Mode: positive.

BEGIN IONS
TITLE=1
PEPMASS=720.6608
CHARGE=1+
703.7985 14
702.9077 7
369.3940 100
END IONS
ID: Tentative composition C49H86NO2+. This scan alone may not settle the call. Estimated probability 0.72. RT = 73.6 min

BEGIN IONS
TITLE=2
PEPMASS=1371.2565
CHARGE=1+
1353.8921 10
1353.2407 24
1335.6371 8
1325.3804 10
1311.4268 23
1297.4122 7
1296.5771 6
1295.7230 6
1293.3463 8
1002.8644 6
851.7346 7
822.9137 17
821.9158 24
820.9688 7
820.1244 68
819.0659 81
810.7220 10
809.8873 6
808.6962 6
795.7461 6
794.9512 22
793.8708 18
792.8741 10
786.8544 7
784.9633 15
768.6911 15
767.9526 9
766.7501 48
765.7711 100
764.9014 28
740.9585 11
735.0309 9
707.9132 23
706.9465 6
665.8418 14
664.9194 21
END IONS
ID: Tentative composition C94H164NO4+. This ion alone may not settle the call. Some main peaks are unassigned, so the spectrum may be mixed. RT = 73.6 min

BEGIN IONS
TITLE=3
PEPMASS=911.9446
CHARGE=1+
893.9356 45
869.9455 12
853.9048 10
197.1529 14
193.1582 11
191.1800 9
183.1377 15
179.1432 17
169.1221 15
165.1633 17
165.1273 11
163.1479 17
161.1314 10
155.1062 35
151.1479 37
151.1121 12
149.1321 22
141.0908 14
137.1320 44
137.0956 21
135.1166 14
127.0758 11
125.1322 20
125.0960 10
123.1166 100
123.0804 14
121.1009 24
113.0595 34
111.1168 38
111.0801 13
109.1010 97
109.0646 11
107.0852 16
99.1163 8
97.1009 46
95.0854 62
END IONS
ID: Precursor loses H2O to 893.9356. Low-mass fragments fit 137.1320 C10H17+, 123.1166 C9H15+, 109.1010 C8H13+, 97.1009 C7H13+, 95.0854 C7H11+. RT = 73.7 min

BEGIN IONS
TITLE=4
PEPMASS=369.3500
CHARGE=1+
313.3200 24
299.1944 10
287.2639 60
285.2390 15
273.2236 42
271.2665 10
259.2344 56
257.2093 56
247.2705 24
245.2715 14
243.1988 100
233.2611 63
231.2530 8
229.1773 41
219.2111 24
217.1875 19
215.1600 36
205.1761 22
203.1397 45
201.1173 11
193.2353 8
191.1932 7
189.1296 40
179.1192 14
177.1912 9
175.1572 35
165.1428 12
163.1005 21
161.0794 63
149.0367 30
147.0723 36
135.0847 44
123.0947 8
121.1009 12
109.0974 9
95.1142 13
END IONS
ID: The ion is C27H45+. This scan alone may not settle the call. Some main peaks are unassigned, so the spectrum may be mixed. RT = 73.8 min

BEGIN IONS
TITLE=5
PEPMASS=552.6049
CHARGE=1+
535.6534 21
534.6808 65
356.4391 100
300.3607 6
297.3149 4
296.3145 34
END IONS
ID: Tentative composition C37H78NO+. This scan alone may not settle the call. RT = 73.8 min

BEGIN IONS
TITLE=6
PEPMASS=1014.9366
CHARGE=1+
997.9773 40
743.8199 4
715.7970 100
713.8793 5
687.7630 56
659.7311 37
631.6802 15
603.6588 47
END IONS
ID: Tentative composition C65H124NO6+. This scan alone may not settle the call. RT = 73.8 min

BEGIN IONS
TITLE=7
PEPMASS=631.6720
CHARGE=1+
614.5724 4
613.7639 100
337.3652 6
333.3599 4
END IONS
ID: The ion is C44H87O+. This scan alone may not settle the call. Some main peaks are unassigned, so the spectrum may be mixed. RT = 73.9 min

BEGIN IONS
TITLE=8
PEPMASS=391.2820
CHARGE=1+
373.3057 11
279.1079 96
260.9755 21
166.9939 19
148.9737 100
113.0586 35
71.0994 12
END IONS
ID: Tentative composition C24H39O4+. This scan alone may not settle the call. Some main peaks are unassigned, so the spectrum may be mixed. RT = 74.1 min

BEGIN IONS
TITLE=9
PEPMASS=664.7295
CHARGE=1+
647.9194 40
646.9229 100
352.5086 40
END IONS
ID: Reads as inorganic or metal-containing ion. This scan alone may not settle the call. Estimated probability 0.78. RT = 74.2 min

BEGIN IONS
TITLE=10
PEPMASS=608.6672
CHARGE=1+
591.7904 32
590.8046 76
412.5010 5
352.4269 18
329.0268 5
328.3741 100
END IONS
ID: Tentative composition C41H86NO+. RT = 74.2 min

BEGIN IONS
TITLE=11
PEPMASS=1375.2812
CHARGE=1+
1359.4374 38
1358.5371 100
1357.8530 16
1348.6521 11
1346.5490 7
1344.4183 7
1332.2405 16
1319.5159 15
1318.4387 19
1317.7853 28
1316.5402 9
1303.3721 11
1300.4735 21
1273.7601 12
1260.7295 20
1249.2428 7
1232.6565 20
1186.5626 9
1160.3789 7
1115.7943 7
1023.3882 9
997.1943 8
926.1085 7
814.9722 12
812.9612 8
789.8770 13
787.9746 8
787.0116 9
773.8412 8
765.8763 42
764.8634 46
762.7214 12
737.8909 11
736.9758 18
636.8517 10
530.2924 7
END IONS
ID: Tentative composition C94H168NO4+. This ion alone may not settle the call. Some main peaks are unassigned, so the spectrum may be mixed. RT = 74.3 min

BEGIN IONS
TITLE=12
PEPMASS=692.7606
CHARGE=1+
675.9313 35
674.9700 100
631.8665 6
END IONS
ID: Reads as inorganic or metal-containing ion. This scan alone may not settle the call. Estimated probability 0.78. RT = 74.3 min

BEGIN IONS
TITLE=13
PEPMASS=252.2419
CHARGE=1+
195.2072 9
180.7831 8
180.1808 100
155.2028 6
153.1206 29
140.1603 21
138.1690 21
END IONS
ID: The ion is C15H30N3+. This scan alone may not settle the call. Some main peaks are unassigned, so the spectrum may be mixed. RT = 74.3 min

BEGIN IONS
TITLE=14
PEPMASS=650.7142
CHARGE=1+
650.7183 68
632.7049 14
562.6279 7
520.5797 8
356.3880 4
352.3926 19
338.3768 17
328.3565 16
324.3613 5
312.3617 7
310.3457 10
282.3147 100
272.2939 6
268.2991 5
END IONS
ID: C44H92NO+; most likely C44H91NO as [M+H]+. No structure assigned. Estimated probability 0.83. RT = 74.3 min

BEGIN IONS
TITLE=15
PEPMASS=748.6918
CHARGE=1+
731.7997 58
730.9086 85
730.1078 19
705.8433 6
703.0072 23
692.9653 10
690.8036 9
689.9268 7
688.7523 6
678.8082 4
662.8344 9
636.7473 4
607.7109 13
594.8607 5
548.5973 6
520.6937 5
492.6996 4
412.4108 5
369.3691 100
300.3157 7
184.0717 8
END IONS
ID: Tentative composition C51H90NO2+. This scan alone may not settle the call. RT = 74.3 min

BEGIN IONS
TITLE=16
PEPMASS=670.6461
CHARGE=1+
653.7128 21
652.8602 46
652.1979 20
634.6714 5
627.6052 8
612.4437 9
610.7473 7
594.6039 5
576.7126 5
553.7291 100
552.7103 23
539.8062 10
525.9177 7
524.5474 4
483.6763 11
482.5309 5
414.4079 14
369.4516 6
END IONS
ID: Tentative composition C45H84NO2+. This scan alone may not settle the call. RT = 74.4 min

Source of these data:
Source: Homo sapiens
Acquired on: LTQ Orbitrap Velos
Treatment: mock infection
Time: 0 h
Method: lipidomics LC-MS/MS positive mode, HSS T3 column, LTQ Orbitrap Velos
Material: primary human airway epithelial cells
Study: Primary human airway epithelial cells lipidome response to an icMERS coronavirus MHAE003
